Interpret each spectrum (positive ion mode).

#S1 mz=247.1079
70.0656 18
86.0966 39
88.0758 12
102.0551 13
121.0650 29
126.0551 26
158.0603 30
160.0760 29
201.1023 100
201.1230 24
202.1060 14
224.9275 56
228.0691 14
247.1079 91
Likely formula C13H14N2O3 ([M+H]+, ion C13H15N2O3+). Eluted at 0.9 min.
Assigned peaks: 70.0656 = C4H8N+ | 88.0758 = C4H10NO+ | 102.0551 = C4H8NO2+ | 121.0650 = C8H9O+ | 126.0551 = C6H8NO2+ | 158.0603 = C10H8NO+ (loss of C3H7NO2) | 160.0760 = C10H10NO+ (loss of C3H5NO2) | 201.1023 = C12H13N2O+ (loss of CH2O2) | 247.1079 = precursor

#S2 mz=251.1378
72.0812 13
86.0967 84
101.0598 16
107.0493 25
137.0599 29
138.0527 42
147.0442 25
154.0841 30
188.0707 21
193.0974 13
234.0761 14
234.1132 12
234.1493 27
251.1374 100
Tentative composition C11H20N2NaO3+. This scan alone may not settle the call. Eluted at 1.0 min.
Assigned peaks: 72.0812 = C4H10N+ | 86.0967 = C5H12N+ | 101.0598 = C5H9O2+ | 107.0493 = C7H7O+ | 137.0599 = C8H9O2+ | 138.0527 = C5H9NNaO2+ | 154.0841 = C6H13NNaO2+ (loss of C5H7NO) | 251.1374 = precursor
Structure candidates for C11H20N2O3 [M+Na]+, most likely first: H-Ile-Pro-OH, CCC(C)C(N)C(=O)N1CCCC1C(=O)O, p=5% | Leucylproline, CC(C)CC(N)C(=O)N1CCCC1C(=O)O, p=5% | something else, p=90%

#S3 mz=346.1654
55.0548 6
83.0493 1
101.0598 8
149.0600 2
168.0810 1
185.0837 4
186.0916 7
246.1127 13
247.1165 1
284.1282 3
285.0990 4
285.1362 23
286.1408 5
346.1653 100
Tentative composition C19H24NO5+. This scan alone may not settle the call. Eluted at 1.0 min.
Assigned peaks: 55.0548 = C4H7+ | 83.0493 = C5H7O+ | 101.0598 = C5H9O2+ | 149.0600 = C9H9O2+ | 168.0810 = C12H10N+ | 185.0837 = C12H11NO+• | 186.0916 = C12H12NO+ | 246.1127 = C14H16NO3+ | 284.1282 = C17H18NO3+ (loss of C2H6O2) | 285.0990 = C16H15NO4+• | 285.1362 = C17H19NO3+• | 346.1653 = precursor

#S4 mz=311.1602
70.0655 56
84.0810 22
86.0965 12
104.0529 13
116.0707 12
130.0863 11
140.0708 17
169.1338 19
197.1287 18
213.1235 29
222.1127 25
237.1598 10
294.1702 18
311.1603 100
Tentative composition C15H23N2O5+. This scan alone may not settle the call. Eluted at 1.0 min.
Assigned peaks: 70.0655 = C4H8N+ | 84.0810 = C5H10N+ | 86.0965 = C5H12N+ | 116.0707 = C5H10NO2+ | 130.0863 = C6H12NO2+ | 140.0708 = C7H10NO2+ | 169.1338 = C9H17N2O+ | 197.1287 = C10H17N2O2+ | 213.1235 = C10H17N2O3+ (loss of C5H6O2) | 222.1127 = C12H16NO3+ (loss of C3H7NO2) | 237.1598 = C13H21N2O2+ (loss of C2H2O3) | 311.1603 = precursor

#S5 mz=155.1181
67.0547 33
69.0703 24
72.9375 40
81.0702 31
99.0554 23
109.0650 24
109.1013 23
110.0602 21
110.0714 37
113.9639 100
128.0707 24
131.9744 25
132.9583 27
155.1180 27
Ion formula C8H15N2O+; adduct and structure open. Another ion of the same compound would help confirm this. Eluted at 1.0 min.

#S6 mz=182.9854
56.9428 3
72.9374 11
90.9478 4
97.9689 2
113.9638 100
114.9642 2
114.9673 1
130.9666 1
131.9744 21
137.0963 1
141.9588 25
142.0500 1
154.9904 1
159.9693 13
Reads as inorganic or metal-containing ion. Eluted at 1.0 min.

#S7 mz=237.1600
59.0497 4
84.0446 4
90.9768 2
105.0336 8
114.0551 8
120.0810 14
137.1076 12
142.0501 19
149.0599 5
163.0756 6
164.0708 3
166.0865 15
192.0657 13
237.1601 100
Ion formula C13H21N2O2+; adduct and structure open. This scan alone may not settle the call. Eluted at 1.0 min.
Assigned peaks: 59.0497 = C3H7O+ | 84.0446 = C4H6NO+ | 105.0336 = C7H5O+ | 114.0551 = C5H8NO2+ | 120.0810 = C8H10N+ | 137.1076 = C8H13N2+ | 149.0599 = C9H9O2+ (loss of C4H12N2) | 163.0756 = C10H11O2+ (loss of C3H10N2) | 164.0708 = C9H10NO2+ (loss of C4H11N) | 166.0865 = C9H12NO2+ (loss of C4H9N) | 237.1601 = precursor
Structure candidates for C13H20N2O2 [M+H]+, most likely first: N-(4-aminobutyl)-3-(2-hydroxyphenyl)propanamide, NCCCCNC(=O)CCc1ccccc1O, p=13% | N-(4-aminobutyl)-3-(4-hydroxyphenyl)propanimidic acid, NCCCCNC(=O)CCc1ccc(O)cc1, p=4% | NCCCCNC(=O)C(O)Cc1ccccc1 (in silico), p=3% | something else, p=80%

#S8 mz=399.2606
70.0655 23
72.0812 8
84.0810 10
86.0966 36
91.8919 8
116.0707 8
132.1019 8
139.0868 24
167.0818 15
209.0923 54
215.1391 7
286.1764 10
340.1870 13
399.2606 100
Tentative composition C19H35N4O5+. The call may need more than this one scan. Eluted at 1.0 min.
Assigned peaks: 70.0655 = C4H8N+ | 72.0812 = C4H10N+ | 84.0810 = C5H10N+ | 86.0966 = C5H12N+ | 116.0707 = C5H10NO2+ | 132.1019 = C6H14NO2+ | 139.0868 = C7H11N2O+ | 167.0818 = C8H11N2O2+ | 209.0923 = C10H13N2O3+ | 215.1391 = C10H19N2O3+ | 286.1764 = C13H24N3O4+ | 340.1870 = C16H26N3O5+ (loss of C3H9N) | 399.2606 = precursor

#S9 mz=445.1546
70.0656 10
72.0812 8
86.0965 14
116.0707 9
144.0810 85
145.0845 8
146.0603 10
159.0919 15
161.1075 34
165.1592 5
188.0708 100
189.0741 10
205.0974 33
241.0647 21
Formula candidates: C21H25N4O5S+, score 0.69. Top candidate: [M+H]+ of C21H24N4O5S. Assuming C21H25N4O5S+: peaks explained: 205.0974 C11H13N2O2+, 188.0708 C11H10NO2+, 161.1075 C10H13N2+, 159.0919 C10H11N2+, 146.0603 C9H8NO+, 144.0810 C10H10N+, 116.0707 C5H10NO2+, 86.0965 C5H12N+, 72.0812 C4H10N+, 70.0656 C4H8N+. Eluted at 1.0 min.

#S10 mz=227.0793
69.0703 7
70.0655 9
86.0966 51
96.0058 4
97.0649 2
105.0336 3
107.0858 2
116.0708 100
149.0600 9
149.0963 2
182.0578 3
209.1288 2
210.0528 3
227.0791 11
Tentatively Tryptophan, NC(Cc1c[nH]c2ccccc12)C(=O)O (C11H12N2O2, [M+Na]+). Eluted at 1.0 min.
Assigned peaks: 69.0703 = C5H9+ | 70.0655 = C4H8N+ | 96.0058 = C2H3NNaO2+ | 116.0708 = C5H10NO2+ | 149.0600 = C9H9O2+ (loss of C2H3N2Na) | 227.0791 = precursor
Structure candidates for C11H12N2O2 [M+Na]+, most likely first: Tryptophan, NC(Cc1c[nH]c2ccccc12)C(=O)O, p=57% | something else, p=43%

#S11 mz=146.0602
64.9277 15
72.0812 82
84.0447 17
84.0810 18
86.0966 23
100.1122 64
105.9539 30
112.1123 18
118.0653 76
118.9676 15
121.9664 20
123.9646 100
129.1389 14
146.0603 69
Tentative composition C9H8NO+. Much of the strong signal is not assigned to this ion. Eluted at 1.0 min.

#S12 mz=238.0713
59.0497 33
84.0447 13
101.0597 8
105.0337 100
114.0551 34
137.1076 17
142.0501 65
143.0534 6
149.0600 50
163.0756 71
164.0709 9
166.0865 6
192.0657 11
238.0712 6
Likely O=C(CN1C(=O)CCC1C(=O)O)c1ccco1 (C11H11NO5, [M+H]+). Likely class: Carboxylic acids and derivatives. Eluted at 1.1 min.
Assigned peaks: 59.0497 = C3H7O+ | 84.0447 = C4H6NO+ | 101.0597 = C5H9O2+ | 105.0337 = C7H5O+ | 114.0551 = C5H8NO2+ | 142.0501 = C6H8NO3+ (loss of C5H4O2) | 149.0600 = C9H9O2+ (loss of C2H3NO3) | 163.0756 = C10H11O2+ (loss of CHNO3) | 164.0709 = C9H10NO2+ (loss of C2H2O3) | 166.0865 = C9H12NO2+ (loss of C2O3) | 192.0657 = C10H10NO3+ (loss of CH2O2) | 238.0712 = precursor
Structure candidates for C11H11NO5 [M+H]+, most likely first: O=C(CN1C(=O)CCC1C(=O)O)c1ccco1, p=73% | something else, p=27%

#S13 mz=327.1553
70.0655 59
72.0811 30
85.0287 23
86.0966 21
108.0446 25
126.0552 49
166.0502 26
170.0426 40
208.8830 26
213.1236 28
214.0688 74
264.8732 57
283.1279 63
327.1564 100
Low-mass fragments fit 126.0552 C6H8NO2+, 108.0446 C6H6NO+, 86.0966 C5H12N+, 85.0287 C4H5O2+, 72.0811 C4H10N+, 70.0655 C4H8N+. Commonly read as 86.0966 (leucine or isoleucine immonium), 70.0655 (proline immonium), though other structures fit. Eluted at 1.1 min.

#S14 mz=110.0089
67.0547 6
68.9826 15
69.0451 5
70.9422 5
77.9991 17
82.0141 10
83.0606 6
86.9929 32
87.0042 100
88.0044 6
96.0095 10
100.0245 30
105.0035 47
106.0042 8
Reads as magnesium adduct ion (MgC3H4NO2+). Eluted at 1.1 min.

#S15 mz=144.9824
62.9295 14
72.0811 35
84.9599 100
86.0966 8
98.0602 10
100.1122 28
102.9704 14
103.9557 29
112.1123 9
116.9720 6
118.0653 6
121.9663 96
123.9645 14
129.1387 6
Reads as inorganic or metal-containing ion. Eluted at 1.1 min.

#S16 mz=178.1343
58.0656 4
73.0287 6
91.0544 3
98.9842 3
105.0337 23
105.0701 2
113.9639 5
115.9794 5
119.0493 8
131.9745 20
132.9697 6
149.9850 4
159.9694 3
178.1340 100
Tentative composition C10H16N3+. The call may need more than this one scan. Eluted at 1.1 min.

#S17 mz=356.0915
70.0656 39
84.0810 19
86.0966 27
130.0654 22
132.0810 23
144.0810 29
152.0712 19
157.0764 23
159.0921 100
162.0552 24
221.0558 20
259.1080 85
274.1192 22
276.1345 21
Likely formula C14H17N3O6S ([M+H]+, ion C14H18N3O6S+). Eluted at 1.1 min.
Assigned peaks: 70.0656 = C4H8N+ | 84.0810 = C5H10N+ | 86.0966 = C5H12N+ | 130.0654 = C9H8N+ | 132.0810 = C9H10N+ | 144.0810 = C10H10N+ | 152.0712 = C8H10NO2+ | 157.0764 = C10H9N2+ | 159.0921 = C10H11N2+ | 162.0552 = C9H8NO2+ | 221.0558 = C10H9N2O4+ | 259.1080 = C14H15N2O3+ (loss of H3NO3S) | 274.1192 = C14H16N3O3+ (loss of H2O3S) | 276.1345 = C14H18N3O3+ (loss of SO3)
Structure candidates for C14H17N3O6S [M+H]+, most likely first: NC(Cc1c[nH]c2ccccc12)C(=O)NC(CS(=O)(=O)O)C(=O)O (in silico), p=17% | something else, p=83%

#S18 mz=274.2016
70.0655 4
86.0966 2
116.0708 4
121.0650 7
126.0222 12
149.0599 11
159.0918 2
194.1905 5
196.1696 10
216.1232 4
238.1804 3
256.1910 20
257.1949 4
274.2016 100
Likely formula C14H27NO4 ([M+H]+, ion C14H28NO4+). Eluted at 1.2 min.
Assigned peaks: 70.0655 = C4H8N+ | 86.0966 = C5H12N+ | 116.0708 = C5H10NO2+ | 121.0650 = C8H9O+ | 149.0599 = C9H9O2+ | 194.1905 = C13H24N+ (loss of CH4O4) | 196.1696 = C12H22NO+ (loss of C2H6O3) | 216.1232 = C10H18NO4+ (loss of C4H10) | 238.1804 = C14H24NO2+ (loss of 2 H2O) | 256.1910 = C14H26NO3+ (loss of H2O) | 274.2016 = precursor
Structure candidates for C14H27NO4 [M+H]+, most likely first: CC1NC(CCCCCC(O)CC(=O)O)CCC1O (in silico), p=12% | CCCC(O)CC1CCCC(CC(O)CC(=O)O)N1 (in silico), p=3% | something else, p=85%

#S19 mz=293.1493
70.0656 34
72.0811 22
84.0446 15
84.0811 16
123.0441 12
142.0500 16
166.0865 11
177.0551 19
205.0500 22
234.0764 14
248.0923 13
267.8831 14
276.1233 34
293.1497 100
Formula candidates: C15H21N2O4+, score 0.85. Assuming C15H21N2O4+: peaks explained: 276.1233 C15H18NO4+, 248.0923 C13H14NO4+, 234.0764 C12H12NO4+, 205.0500 C11H9O4+, 177.0551 C10H9O3+, 166.0865 C9H12NO2+, 142.0500 C6H8NO3+, 123.0441 C7H7O2+, 84.0811 C5H10N+, 84.0446 C4H6NO+, 72.0811 C4H10N+, 70.0656 C4H8N+. Neutral losses: NH3 to 276.1233, C2H7N to 248.0923, C3H9N to 234.0764. Eluted at 1.2 min.

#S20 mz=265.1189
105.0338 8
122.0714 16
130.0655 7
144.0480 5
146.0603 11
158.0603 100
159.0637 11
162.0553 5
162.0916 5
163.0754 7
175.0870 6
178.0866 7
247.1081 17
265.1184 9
Ion formula C13H17N2O4+; adduct and structure open. This scan alone may not settle the call. Eluted at 1.2 min.
Assigned peaks: 105.0338 = C7H5O+ | 130.0655 = C9H8N+ | 146.0603 = C9H8NO+ | 158.0603 = C10H8NO+ | 162.0553 = C9H8NO2+ | 162.0916 = C10H12NO+ | 163.0754 = C10H11O2+ | 175.0870 = C10H11N2O+ (loss of C3H6O3) | 178.0866 = C10H12NO2+ (loss of C3H5NO2) | 247.1081 = C13H15N2O3+ (loss of H2O) | 265.1184 = precursor

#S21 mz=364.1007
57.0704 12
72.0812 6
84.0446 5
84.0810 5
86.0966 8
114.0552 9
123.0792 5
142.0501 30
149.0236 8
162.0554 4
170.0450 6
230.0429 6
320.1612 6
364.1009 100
Formula candidates: C15H19NNaO8+, score 0.24. Low-mass fragments fit 170.0450 C7H8NO4+, 142.0501 C6H8NO3+, 114.0552 C5H8NO2+, 86.0966 C5H12N+, 84.0810 C5H10N+, 84.0446 C4H6NO+, 72.0812 C4H10N+, 57.0704 C4H9+. Commonly read as 86.0966 (leucine or isoleucine immonium), 84.0810 (lysine or pipecolate immonium), 84.0446 (glutamate or glutamine fragment), though other structures fit. Eluted at 1.2 min.

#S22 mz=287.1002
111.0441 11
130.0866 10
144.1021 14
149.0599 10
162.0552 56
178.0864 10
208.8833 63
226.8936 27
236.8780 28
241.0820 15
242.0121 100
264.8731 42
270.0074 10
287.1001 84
Likely formula C13H16N2O4 ([M+Na]+, ion C13H16N2NaO4+). Much of the strong signal is not assigned to this ion. Eluted at 1.2 min.

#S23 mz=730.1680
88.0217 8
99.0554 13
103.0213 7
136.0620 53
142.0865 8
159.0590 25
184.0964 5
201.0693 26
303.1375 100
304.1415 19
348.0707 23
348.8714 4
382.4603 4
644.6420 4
Likely 3'-dephospho-acetyl-coenzyme A, CC(=O)SCCNC(=O)CCNC(=O)C(O)C(C)(C)COP(=O)(O)OP(=O)(O)OCC1OC(n2cnc3c(N)ncnc32)C(O)C1O (C23H37N7O14P2S, [M+H]+). Likely class: Fatty Acyls. Eluted at 1.2 min.
Assigned peaks: 88.0217 = C3H6NS+ | 99.0554 = C4H7N2O+ | 103.0213 = C4H7OS+ | 136.0620 = C5H6N5+ protonated adenine | 142.0865 = C7H12NO2+ | 159.0590 = C6H11N2OS+
Structure candidates for C23H37N7O14P2S [M+H]+, most likely first: 3'-dephospho-acetyl-coenzyme A, CC(=O)SCCNC(=O)CCNC(=O)C(O)C(C)(C)COP(=O)(O)OP(=O)(O)OCC1OC(n2cnc3c(N)ncnc32)C(O)C1O, p=70% | something else, p=30%

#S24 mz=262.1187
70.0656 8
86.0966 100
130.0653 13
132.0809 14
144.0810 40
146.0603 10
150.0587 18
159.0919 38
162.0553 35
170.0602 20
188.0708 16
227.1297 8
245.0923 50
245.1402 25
[M+H]+ of C13H15N3O3; probably Trp-gly, NC(Cc1c[nH]c2ccccc12)C(=O)NCC(=O)O or a near isomer. Likely class: Carboxylic acids and derivatives. Eluted at 1.2 min.
Assigned peaks: 70.0656 = C4H8N+ | 86.0966 = C5H12N+ | 130.0653 = C9H8N+ | 132.0809 = C9H10N+ | 144.0810 = C10H10N+ | 146.0603 = C9H8NO+ | 159.0919 = C10H11N2+ | 162.0553 = C9H8NO2+ | 170.0602 = C11H8NO+ (loss of C2H8N2O2) | 188.0708 = C11H10NO2+ (loss of C2H6N2O) | 245.0923 = C13H13N2O3+ (loss of NH3)
Structure candidates for C13H15N3O3 [M+H]+, most likely first: Trp-gly, NC(Cc1c[nH]c2ccccc12)C(=O)NCC(=O)O, p=74% | something else, p=26%

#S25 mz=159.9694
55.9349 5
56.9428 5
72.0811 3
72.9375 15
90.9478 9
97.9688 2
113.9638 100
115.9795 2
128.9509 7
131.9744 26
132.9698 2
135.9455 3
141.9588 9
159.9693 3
Reads as inorganic or metal-containing ion. Eluted at 1.3 min.

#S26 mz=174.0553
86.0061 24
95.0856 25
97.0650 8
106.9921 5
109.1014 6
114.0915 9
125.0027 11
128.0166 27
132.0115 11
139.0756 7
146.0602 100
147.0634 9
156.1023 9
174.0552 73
Likely formula C10H7NO2 ([M+H]+, ion C10H8NO2+). Eluted at 1.3 min.
Assigned peaks: 146.0602 = C9H8NO+ (loss of CO) | 174.0552 = precursor
Structure candidates for C10H7NO2 [M+H]+, most likely first: 2-quinolinecarboxylic acid, O=C(O)c1ccc2ccccc2n1, p=21% | something else, p=79%

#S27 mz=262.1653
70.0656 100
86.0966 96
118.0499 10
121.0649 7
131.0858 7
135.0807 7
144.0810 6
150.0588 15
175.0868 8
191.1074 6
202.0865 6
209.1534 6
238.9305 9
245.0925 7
Likely formula C12H23NO5 ([M+H]+, ion C12H24NO5+). Likely class: Carboxylic acids and derivatives. This scan alone may not settle the call. Eluted at 1.3 min.
Assigned peaks: 70.0656 = C4H8N+ | 86.0966 = C5H12N+ | 118.0499 = C4H8NO3+ | 121.0649 = C8H9O+ | 131.0858 = C10H11+ | 135.0807 = C9H11O+ | 144.0810 = C10H10N+ | 191.1074 = C12H15O2+ (loss of H9NO3)
Structure candidates for C12H23NO5 [M+H]+, most likely first: CC(C)CC(NC(=O)C(O)C(C)(C)CO)C(=O)O, p=11% | CCC(C)C(NC(=O)C(O)C(C)(C)CO)C(=O)O (in silico), p=4% | something else, p=85%

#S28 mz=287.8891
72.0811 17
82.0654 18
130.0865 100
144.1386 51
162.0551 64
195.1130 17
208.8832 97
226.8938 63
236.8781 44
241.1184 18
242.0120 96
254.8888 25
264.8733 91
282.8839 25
Reads as inorganic or metal-containing ion. Eluted at 1.3 min.

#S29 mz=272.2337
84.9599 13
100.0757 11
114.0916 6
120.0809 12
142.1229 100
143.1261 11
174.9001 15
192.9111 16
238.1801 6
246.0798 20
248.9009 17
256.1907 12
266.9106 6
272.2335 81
Tentative composition C14H30N3O2+. This scan alone may not settle the call. Eluted at 1.3 min.
Assigned peaks: 100.0757 = C5H10NO+ | 114.0916 = C6H12NO+ | 120.0809 = C8H10N+ | 142.1229 = C8H16NO+ | 272.2335 = precursor

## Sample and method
Source: Mus musculus
MS platform: Q Exactive
Preparation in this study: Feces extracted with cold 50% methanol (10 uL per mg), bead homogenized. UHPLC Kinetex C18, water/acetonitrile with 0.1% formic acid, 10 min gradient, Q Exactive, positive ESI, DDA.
Method: C18 positive mode DDA Q Exactive
Material: feces
Study: Maternal Infant Mouse Antibiotics
